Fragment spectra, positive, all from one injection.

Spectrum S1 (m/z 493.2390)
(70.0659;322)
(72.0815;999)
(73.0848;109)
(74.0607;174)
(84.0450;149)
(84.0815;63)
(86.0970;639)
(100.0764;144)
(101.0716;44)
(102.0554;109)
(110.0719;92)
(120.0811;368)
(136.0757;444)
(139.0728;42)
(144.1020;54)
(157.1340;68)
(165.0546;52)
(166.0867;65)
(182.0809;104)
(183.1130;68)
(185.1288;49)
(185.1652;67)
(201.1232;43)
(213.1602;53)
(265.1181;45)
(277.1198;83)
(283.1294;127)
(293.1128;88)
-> By mass alone: 166.0867 C9H12NO2+, 157.1340 C8H17N2O+, 144.1020 C7H14NO2+, 136.0757 C8H10NO+, 120.0811 C8H10N+, 110.0719 C5H8N3+, 102.0554 C4H8NO2+, 100.0764 C5H10NO+, 86.0970 C5H12N+, 84.0815 C5H10N+, 84.0450 C4H6NO+. Often a marker: 136.0757 (tyrosine immonium), 120.0811 (phenylalanine immonium), 86.0970 (leucine or isoleucine immonium); isomers are possible. RT = 7.8 min

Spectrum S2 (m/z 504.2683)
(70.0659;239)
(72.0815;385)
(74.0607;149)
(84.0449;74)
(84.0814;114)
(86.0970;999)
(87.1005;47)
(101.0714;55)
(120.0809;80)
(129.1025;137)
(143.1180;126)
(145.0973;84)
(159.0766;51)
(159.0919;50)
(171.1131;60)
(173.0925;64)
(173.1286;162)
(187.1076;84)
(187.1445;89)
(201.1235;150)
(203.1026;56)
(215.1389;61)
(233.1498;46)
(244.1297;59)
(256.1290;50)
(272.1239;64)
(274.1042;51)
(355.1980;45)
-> By mass alone: 173.1286 C8H17N2O2+, 173.0925 C7H13N2O3+, 171.1131 C8H15N2O2+, 159.0919 C10H11N2+, 159.0766 C6H11N2O3+, 145.0973 C6H13N2O2+, 143.1180 C7H15N2O+, 129.1025 C6H13N2O+, 120.0809 C8H10N+, 101.0714 C4H9N2O+, 86.0970 C5H12N+, 84.0814 C5H10N+, 84.0449 C4H6NO+. Often a marker: 86.0970 (leucine or isoleucine immonium); isomers are possible. RT = 7.9 min

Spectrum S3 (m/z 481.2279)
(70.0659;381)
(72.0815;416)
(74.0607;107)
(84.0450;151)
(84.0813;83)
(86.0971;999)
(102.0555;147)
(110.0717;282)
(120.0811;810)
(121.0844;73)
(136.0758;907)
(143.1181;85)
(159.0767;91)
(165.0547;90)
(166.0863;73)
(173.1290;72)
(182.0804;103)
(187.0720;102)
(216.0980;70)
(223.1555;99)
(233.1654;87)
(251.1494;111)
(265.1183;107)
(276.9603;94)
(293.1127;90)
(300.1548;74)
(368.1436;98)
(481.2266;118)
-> By mass alone: 173.1290 C8H17N2O2+, 159.0767 C6H11N2O3+, 143.1181 C7H15N2O+, 136.0758 C8H10NO+, 120.0811 C8H10N+, 110.0717 C5H8N3+, 102.0555 C4H8NO2+, 86.0971 C5H12N+, 84.0813 C5H10N+, 84.0450 C4H6NO+. Often a marker: 136.0758 (tyrosine immonium), 120.0811 (phenylalanine immonium), 110.0717 (histidine immonium); isomers are possible. RT = 7.9 min

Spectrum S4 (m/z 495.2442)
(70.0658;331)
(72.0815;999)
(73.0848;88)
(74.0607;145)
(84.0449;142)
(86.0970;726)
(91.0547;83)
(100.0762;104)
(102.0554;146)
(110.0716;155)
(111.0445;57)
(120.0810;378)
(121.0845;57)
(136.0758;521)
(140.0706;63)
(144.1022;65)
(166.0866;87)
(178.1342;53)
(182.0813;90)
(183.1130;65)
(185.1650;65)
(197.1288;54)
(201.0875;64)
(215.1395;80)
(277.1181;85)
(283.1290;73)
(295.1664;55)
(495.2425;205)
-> Best ion formula, uncertain: C23H35N4O8+. This spectrum alone may not be enough to confirm it. RT = 7.9 min.
Peak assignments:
- 70.0658 C4H8N+
- 72.0815 C4H10N+
- 74.0607 C3H8NO+
- 84.0449 C4H6NO+
- 86.0970 C5H12N+
- 91.0547 C7H7+
- 100.0762 C5H10NO+
- 102.0554 C4H8NO2+
- 110.0716 C5H8N3+
- 111.0445 C6H7O2+
- 120.0810 C8H10N+
- 136.0758 C8H10NO+
- 140.0706 C7H10NO2+
- 144.1022 C7H14NO2+
- 166.0866 C9H12NO2+
- 178.1342 C10H16N3+
- 182.0813 C9H12NO3+
- 183.1130 C9H15N2O2+
- 185.1650 C10H21N2O+
- 197.1288 C10H17N2O2+
- 201.0875 C8H13N2O4+
- 215.1395 C10H19N2O3+
- 277.1181 C14H17N2O4+
- 283.1290 C13H19N2O5+
- 295.1664 C15H23N2O4+
- 495.2425 precursor
Possible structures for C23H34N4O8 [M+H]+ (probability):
- CC(C)CC(NC(=O)C(CO)NC(=O)C(N)CCC(=O)O)C(=O)NC(Cc1ccccc1)C(=O)O (in silico) 0.11
- something else 0.89

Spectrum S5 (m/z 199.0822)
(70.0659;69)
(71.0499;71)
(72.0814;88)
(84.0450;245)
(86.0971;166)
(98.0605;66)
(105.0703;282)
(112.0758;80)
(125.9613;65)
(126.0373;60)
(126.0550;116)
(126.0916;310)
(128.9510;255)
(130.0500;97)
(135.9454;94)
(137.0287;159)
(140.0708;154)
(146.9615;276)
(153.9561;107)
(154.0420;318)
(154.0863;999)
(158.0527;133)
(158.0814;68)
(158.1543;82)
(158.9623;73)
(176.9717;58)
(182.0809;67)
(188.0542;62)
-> By mass alone: 158.0814 C7H12NO3+, 154.0863 C8H12NO2+, 140.0708 C7H10NO2+, 130.0500 C5H8NO3+, 126.0916 C7H12NO+, 126.0550 C6H8NO2+, 98.0605 C5H8NO+, 84.0450 C4H6NO+, 72.0814 C4H10N+. Often a marker: 84.0450 (glutamate or glutamine fragment); isomers are possible. RT = 7.9 min

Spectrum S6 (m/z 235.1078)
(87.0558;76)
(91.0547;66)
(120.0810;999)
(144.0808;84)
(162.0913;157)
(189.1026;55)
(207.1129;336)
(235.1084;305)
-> Tentatively CYCLO(-PHE-SER), O=C1NC(Cc2ccccc2)C(=O)NC1CO or a related isomer (C12H14N2O3, [M+H]+). Class: Carboxylic acids and derivatives. RT = 7.9 min.
Peak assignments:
- 87.0558 C3H7N2O+
- 91.0547 C7H7+
- 120.0810 C8H10N+
- 144.0808 C10H10N+
- 162.0913 C10H12NO+
- 189.1026 C11H13N2O+
- 207.1129 C11H15N2O2+
- 235.1084 precursor
Possible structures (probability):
- CYCLO(-PHE-SER), O=C1NC(Cc2ccccc2)C(=O)NC1CO as [M+H]+ 0.61
- Ser-phe, NC(CO)C(=O)NC(Cc1ccccc1)C(=O)O as [M+H-H2O]+ 0.06
- something else 0.33

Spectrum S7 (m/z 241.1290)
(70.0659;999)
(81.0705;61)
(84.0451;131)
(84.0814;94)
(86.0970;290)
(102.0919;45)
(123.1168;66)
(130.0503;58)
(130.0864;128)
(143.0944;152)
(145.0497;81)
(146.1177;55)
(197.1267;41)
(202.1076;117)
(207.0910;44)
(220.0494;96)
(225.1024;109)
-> By mass alone: 146.1177 C7H16NO2+, 130.0864 C6H12NO2+, 130.0503 C5H8NO3+, 86.0970 C5H12N+, 84.0814 C5H10N+, 84.0451 C4H6NO+. Often a marker: 86.0970 (leucine or isoleucine immonium); isomers are possible. RT = 7.9 min

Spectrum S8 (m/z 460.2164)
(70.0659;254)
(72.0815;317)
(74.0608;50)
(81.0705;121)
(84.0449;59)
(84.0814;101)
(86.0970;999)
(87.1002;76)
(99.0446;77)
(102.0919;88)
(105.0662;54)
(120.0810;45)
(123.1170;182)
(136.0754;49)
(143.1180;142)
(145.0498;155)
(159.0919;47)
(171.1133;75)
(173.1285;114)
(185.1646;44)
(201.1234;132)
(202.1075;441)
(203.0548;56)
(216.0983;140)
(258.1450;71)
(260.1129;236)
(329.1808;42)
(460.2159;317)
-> By mass alone: 173.1285 C8H17N2O2+, 171.1133 C8H15N2O2+, 145.0498 C6H9O4+, 143.1180 C7H15N2O+, 123.1170 C9H15+, 105.0662 C3H9N2O2+, 102.0919 C5H12NO+, 99.0446 C5H7O2+, 86.0970 C5H12N+, 84.0814 C5H10N+, 84.0449 C4H6NO+, 81.0705 C6H9+. Often a marker: 86.0970 (leucine or isoleucine immonium); isomers are possible. RT = 7.9 min

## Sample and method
Organisms in the study include: Fungi, Bacteria, Eukaryota
Preparation in this study: Sediment extracts analysed by UHPLC coupled to Q Exactive Orbitrap mass spectrometer.
Run details: method: UHPLC Q Exactive Orbitrap; material: ocean sediment
Dataset: Ocean Sediments
Keywords: Ocean sediments, marine metabolites
